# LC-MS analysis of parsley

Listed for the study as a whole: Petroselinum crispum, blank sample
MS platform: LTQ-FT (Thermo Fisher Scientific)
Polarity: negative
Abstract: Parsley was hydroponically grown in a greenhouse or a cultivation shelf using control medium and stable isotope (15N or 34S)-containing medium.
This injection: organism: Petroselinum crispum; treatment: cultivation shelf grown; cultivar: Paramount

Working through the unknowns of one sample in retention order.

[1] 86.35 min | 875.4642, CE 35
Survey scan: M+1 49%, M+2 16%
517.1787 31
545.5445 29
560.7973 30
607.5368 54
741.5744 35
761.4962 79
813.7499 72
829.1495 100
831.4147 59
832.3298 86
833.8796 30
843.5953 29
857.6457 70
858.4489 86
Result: Best ion formula, uncertain: C43H71O18-. This scan alone may not settle the call. Much of the strong signal is not assigned to this ion.

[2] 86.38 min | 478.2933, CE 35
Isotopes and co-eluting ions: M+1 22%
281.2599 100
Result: The ion is C23H45NO7P-. This scan alone may not settle the call.

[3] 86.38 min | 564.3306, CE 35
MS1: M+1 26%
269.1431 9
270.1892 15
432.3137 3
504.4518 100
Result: Best ion formula, uncertain: C27H51NO9P-. This scan alone may not settle the call. Much of the strong signal is not assigned to this ion.

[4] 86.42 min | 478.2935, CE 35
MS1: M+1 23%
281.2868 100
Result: The ion is C23H45NO7P-. This scan alone may not settle the call.

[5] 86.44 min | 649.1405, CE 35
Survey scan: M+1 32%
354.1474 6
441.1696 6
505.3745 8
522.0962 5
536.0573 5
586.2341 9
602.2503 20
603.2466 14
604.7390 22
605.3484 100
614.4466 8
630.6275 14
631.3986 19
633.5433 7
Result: Best ion formula, uncertain: C29H29O17-. Much of the strong signal is not assigned to this ion.

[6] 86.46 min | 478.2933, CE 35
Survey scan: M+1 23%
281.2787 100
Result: The ion is C23H45NO7P-. This scan alone may not settle the call.

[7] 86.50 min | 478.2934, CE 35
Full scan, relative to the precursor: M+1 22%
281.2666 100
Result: The ion is C23H45NO7P-. This scan alone may not settle the call.

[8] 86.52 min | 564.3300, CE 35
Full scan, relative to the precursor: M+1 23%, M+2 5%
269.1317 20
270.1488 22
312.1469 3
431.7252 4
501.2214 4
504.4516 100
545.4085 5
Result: Best ion formula, uncertain: C27H51NO9P-. This scan alone may not settle the call. Much of the strong signal is not assigned to this ion.

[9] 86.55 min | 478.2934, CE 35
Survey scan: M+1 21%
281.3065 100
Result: The ion is C23H45NO7P-. This scan alone may not settle the call.

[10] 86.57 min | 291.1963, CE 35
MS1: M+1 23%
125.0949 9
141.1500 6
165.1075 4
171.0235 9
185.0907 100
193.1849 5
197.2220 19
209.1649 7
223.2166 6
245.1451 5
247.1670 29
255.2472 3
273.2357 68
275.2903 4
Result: The ion is C18H27O3-. This scan alone may not settle the call. Much of the strong signal is not assigned to this ion.

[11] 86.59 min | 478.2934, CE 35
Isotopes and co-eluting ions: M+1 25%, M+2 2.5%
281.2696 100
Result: The ion is C23H45NO7P-. This scan alone may not settle the call.

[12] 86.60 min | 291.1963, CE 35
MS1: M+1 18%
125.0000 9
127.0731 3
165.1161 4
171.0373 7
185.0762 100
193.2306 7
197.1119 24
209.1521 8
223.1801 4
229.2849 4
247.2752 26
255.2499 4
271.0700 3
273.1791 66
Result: The ion is C18H27O3-. This scan alone may not settle the call. Much of the strong signal is not assigned to this ion.

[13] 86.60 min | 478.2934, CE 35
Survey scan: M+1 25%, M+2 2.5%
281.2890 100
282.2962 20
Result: The ion is C23H45NO7P-. This scan alone may not settle the call.

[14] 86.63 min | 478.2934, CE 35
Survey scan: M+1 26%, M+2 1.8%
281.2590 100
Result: The ion is C23H45NO7P-. This scan alone may not settle the call.

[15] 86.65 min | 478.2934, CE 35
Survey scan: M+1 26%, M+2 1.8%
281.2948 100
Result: The ion is C23H45NO7P-. This scan alone may not settle the call.

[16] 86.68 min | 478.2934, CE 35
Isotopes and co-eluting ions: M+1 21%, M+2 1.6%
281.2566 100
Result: The ion is C23H45NO7P-. This scan alone may not settle the call.

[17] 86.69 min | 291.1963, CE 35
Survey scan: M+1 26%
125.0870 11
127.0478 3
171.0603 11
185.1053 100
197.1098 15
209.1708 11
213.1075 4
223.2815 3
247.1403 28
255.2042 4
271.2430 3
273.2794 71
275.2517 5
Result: The ion is C18H27O3-. This scan alone may not settle the call. Much of the strong signal is not assigned to this ion.

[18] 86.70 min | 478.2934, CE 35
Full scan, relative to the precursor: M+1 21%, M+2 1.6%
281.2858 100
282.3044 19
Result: A weak lead: LPE 18:1, C23H46NO7P, [M-H]-. This scan alone may not settle the call.
Fragment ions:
- 281.2858: C19H37O-

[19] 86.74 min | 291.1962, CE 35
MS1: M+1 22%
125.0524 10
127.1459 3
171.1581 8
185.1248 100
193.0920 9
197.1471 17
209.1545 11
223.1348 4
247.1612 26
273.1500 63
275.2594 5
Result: The ion is C18H27O3-. This scan alone may not settle the call. Much of the strong signal is not assigned to this ion.

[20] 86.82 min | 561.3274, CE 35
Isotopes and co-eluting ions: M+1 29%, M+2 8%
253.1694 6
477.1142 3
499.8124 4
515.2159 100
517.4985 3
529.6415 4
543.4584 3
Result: Best ion formula, uncertain: C28H49O11-. This scan alone may not settle the call. Much of the strong signal is not assigned to this ion.

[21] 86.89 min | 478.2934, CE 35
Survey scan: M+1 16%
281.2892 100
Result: Best ion formula, uncertain: C23H45NO7P-. This scan alone may not settle the call.

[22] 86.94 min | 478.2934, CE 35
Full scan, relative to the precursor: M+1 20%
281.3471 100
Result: Best ion formula, uncertain: C23H45NO7P-. This scan alone may not settle the call. Much of the strong signal is not assigned to this ion.

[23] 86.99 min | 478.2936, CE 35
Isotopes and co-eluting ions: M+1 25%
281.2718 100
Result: Likely the lipid LPE 18:1 (C23H46NO7P, [M-H]-). This scan alone may not settle the call.

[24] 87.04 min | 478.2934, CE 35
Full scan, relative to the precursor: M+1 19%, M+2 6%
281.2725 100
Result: Likely the lipid LPE 18:1 (C23H46NO7P, [M-H]-). This scan alone may not settle the call.

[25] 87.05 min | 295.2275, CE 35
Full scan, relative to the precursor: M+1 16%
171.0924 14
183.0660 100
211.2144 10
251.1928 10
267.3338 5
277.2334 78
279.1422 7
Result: Best ion formula, uncertain: C18H31O3-. Much of the strong signal is not assigned to this ion.

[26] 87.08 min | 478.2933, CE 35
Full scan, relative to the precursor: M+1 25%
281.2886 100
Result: Best ion formula, uncertain: C23H45NO7P-. This scan alone may not settle the call.

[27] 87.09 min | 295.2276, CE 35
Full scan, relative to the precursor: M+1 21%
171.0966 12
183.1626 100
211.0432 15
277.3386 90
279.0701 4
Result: Best ion formula, uncertain: C18H31O3-. Much of the strong signal is not assigned to this ion.

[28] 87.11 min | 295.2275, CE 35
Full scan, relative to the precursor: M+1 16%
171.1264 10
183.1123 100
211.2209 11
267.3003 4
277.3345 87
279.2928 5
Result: Best ion formula, uncertain: C18H31O3-. Much of the strong signal is not assigned to this ion.

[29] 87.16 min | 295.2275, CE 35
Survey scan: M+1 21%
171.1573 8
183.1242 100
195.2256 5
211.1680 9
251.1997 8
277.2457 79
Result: Best ion formula, uncertain: C18H31O3-. Much of the strong signal is not assigned to this ion.
